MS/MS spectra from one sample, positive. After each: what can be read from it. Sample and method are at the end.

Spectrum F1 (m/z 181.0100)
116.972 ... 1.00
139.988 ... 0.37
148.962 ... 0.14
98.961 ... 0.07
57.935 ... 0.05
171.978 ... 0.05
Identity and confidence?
Reads as inorganic or metal-containing ion. RT = 8.3 min

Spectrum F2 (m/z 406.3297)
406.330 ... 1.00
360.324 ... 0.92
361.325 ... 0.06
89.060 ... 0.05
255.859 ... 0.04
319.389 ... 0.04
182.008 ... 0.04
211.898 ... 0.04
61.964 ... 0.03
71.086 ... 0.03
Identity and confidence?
Composition C23H45NNaO3+; not identified further. This scan alone may not settle the call. RT = 8.3 min.
Assigned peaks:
- 360.324 = C22H43NNaO+
- 406.330 = C23H45NNaO3+ (precursor)

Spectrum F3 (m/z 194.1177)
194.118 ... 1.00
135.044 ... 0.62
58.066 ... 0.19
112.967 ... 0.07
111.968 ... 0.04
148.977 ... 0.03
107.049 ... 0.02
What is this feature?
Composition C11H16NO2+; not identified further. This scan alone may not settle the call. RT = 8.3 min.
Assigned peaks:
- 58.066 = C3H8N+
- 107.049 = C7H7O+
- 135.044 = C8H7O2+
- 194.118 = C11H16NO2+ (precursor)
Structure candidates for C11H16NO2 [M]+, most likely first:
- (4-carboxyphenyl)methyl-trimethylazanium, C[N+](C)(C)Cc1ccc(C(=O)O)cc1 (0.47)
- other (0.53)

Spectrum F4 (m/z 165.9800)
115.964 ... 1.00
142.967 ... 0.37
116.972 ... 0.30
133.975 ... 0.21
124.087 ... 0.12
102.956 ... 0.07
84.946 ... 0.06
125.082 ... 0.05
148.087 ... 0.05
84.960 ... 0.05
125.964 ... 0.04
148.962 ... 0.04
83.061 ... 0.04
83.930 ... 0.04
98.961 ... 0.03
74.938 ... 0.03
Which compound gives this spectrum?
Reads as inorganic or metal-containing ion. RT = 8.3 min

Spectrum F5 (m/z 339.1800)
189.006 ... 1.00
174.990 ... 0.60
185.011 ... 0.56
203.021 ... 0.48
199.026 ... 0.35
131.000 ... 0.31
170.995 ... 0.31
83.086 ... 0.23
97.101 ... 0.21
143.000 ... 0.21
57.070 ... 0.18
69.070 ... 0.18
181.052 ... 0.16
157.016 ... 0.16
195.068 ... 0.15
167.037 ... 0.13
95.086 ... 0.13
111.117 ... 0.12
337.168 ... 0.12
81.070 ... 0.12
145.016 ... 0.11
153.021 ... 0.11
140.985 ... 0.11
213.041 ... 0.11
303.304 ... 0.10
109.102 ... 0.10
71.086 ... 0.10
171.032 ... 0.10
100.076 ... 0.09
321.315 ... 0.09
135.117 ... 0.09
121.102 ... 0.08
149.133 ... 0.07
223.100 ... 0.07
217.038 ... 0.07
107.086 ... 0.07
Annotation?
Best ion formula, uncertain: C18H27O6+. The call may need more than this one scan. Much of the strong signal is not assigned to this ion. RT = 8.3 min

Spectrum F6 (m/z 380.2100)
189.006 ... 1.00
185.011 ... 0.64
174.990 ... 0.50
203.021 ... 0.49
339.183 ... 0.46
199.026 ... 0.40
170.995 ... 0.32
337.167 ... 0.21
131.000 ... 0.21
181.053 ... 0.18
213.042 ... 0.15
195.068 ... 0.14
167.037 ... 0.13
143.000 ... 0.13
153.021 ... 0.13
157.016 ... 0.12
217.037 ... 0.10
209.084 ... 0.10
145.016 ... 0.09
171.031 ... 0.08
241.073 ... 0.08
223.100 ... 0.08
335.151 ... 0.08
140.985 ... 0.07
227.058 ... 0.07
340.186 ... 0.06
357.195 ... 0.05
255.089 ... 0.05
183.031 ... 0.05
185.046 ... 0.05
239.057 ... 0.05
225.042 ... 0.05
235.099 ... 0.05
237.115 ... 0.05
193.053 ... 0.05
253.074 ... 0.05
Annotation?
Reads as metal adduct ion. RT = 8.3 min

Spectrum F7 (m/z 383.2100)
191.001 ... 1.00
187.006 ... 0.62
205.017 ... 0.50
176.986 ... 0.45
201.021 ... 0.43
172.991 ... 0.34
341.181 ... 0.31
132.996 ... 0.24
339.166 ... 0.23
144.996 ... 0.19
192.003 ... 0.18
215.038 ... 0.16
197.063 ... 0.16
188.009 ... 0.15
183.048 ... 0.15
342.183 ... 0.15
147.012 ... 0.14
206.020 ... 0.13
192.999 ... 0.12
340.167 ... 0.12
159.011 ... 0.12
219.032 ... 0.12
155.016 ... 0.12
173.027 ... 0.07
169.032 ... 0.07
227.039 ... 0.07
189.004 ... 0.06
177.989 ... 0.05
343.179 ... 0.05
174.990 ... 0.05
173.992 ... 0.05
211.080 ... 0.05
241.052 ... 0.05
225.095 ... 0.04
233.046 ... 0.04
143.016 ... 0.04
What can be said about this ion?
Formula candidates: C17H35O7S+ (score 0.20, explains 71%). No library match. RT = 8.3 min

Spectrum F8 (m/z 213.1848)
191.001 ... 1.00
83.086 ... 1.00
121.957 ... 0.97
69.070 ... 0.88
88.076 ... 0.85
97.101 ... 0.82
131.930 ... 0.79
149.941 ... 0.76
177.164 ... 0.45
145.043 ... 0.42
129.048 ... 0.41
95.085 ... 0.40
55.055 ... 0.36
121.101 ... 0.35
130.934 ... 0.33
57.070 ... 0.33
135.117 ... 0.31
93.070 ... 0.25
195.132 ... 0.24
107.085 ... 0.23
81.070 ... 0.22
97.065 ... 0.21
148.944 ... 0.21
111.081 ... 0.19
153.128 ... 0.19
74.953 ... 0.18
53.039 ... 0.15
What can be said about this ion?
Likely formula C13H24O2 ([M+H]+, ion C13H25O2+). RT = 8.3 min

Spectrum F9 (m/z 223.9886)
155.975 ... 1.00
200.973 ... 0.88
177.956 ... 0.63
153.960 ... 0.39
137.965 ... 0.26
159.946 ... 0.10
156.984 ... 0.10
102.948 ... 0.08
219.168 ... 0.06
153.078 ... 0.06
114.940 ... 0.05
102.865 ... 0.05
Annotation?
Reads as inorganic or metal-containing ion. RT = 8.4 min

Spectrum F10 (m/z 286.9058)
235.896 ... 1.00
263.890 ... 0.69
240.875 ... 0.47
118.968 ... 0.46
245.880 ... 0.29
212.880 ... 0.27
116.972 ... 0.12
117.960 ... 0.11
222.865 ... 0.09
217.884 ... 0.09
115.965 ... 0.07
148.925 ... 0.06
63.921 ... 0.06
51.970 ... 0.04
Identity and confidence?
Reads as inorganic or metal-containing ion. RT = 8.4 min

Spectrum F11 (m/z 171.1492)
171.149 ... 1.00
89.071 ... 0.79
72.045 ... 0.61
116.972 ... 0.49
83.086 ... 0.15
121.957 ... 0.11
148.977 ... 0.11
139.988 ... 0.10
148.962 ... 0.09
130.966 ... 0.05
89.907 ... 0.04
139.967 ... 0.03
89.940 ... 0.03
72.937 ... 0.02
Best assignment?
[M+H]+ of C9H18N2O; best candidate, uncertain: 3-Cyclohexyl-1,1-dimethylurea, CN(C)C(=O)NC1CCCCC1. RT = 8.4 min.
Assigned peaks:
- 72.045 = C3H6NO+
- 83.086 = C6H11+
- 89.071 = C3H9N2O+
- 171.149 = C9H19N2O+ (precursor)
Structure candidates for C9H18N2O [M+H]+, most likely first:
- 3-Cyclohexyl-1,1-dimethylurea, CN(C)C(=O)NC1CCCCC1 (0.57)
- other (0.43)

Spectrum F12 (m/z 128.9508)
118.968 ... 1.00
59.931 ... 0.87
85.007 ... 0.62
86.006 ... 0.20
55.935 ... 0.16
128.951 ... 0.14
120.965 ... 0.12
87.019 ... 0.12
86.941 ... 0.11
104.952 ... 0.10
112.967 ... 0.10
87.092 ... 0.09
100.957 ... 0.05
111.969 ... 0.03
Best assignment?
Reads as inorganic or metal-containing ion. RT = 8.4 min

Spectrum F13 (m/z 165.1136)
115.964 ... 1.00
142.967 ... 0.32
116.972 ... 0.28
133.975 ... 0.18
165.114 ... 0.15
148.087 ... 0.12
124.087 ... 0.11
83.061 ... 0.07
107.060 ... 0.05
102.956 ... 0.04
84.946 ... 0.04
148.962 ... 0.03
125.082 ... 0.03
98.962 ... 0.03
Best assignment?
Composition C8H13N4+; not identified further. This scan alone may not settle the call. Much of the strong signal is not assigned to this ion. RT = 8.4 min

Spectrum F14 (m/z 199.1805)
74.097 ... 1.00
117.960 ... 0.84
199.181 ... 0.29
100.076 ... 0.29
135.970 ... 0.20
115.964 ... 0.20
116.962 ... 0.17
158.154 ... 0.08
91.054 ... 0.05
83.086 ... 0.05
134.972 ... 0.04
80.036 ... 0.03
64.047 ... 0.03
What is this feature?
Likely formula C11H22N2O ([M+H]+, ion C11H23N2O+). RT = 8.4 min

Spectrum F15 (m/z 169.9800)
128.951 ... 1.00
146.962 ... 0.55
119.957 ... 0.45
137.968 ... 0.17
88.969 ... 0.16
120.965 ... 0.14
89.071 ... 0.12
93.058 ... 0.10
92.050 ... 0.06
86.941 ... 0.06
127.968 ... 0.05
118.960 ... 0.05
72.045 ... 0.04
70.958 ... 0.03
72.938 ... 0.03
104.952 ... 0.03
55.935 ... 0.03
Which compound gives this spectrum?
Reads as inorganic or metal-containing ion. RT = 8.4 min

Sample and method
Source: Mus musculus
MS platform: Q Exactive
Preparation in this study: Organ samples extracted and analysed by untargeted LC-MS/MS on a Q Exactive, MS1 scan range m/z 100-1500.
Material: thymus
Sex: female
Data set: ABX 3D Mouse Plates 22-28
